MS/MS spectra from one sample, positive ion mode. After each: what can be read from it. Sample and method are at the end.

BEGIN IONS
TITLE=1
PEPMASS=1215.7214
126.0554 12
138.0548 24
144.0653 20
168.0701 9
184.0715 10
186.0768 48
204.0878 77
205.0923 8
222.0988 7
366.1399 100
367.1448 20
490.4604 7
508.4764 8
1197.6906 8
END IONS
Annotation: Small ions: 144.0653 C6H10NO3+, 126.0554 C6H8NO2+. Formula: undetermined. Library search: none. Retention time: 5.7 min.

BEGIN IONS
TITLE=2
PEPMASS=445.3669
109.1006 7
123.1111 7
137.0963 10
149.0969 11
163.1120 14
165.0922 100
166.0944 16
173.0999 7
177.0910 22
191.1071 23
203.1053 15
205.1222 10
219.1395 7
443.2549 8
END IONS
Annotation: The ion is C29H49O3+. A better scan would help confirm this. Retention time: 6.0 min.

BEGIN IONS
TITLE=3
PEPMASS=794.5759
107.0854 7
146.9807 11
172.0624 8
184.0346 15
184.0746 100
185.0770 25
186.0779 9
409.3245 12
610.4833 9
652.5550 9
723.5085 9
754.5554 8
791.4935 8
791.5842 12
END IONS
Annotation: Small ions: 107.0854 C8H11+. Formula: undetermined. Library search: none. Retention time: 6.5 min.

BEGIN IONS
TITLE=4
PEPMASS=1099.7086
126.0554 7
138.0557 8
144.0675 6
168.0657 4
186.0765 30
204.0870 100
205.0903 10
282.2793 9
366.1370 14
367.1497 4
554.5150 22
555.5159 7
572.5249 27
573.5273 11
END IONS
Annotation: Best ion formula, uncertain: C54H103N2O20+. Estimated probability 0.75. Retention time: 6.3 min.

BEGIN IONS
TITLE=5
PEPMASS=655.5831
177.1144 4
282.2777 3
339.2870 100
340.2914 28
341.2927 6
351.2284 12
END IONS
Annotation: Best ion formula, uncertain: C38H80NaO6+. A better scan would help confirm this. Estimated probability 0.74. Retention time: 5.9 min.

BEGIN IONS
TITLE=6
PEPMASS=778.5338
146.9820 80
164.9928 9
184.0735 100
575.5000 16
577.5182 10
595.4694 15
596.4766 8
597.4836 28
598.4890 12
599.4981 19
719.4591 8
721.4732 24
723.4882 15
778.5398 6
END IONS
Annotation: Best ion formula, uncertain: C42H78NNaO8P+. Estimated probability 0.59. Retention time: 6.2 min.

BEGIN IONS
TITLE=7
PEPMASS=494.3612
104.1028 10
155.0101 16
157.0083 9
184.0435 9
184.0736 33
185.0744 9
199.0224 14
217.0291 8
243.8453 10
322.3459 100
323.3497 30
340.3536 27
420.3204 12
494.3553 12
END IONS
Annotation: A weak lead: LPE O-20:1, C25H52NO6P, [M+H]+. Estimated probability 0.56. Retention time: 5.3 min.

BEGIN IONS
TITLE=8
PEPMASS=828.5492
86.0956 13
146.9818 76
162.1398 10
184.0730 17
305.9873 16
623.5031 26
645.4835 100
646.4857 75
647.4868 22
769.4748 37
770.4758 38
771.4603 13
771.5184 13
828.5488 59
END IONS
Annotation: Neutral losses: C3H9N to 769.4748. The ion is C46H80NNaO8P+. Likely class: Glycerophospholipids. Estimated probability 0.98. Retention time: 5.6 min.

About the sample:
Species: Mus musculus
Instrument: impact
Study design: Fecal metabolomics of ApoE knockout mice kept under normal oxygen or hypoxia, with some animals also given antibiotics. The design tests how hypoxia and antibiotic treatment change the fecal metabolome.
Genotype: ApoE knockout
Material: feces
Project: ApoE-Knockout Mice Hypoxia Antibiotics
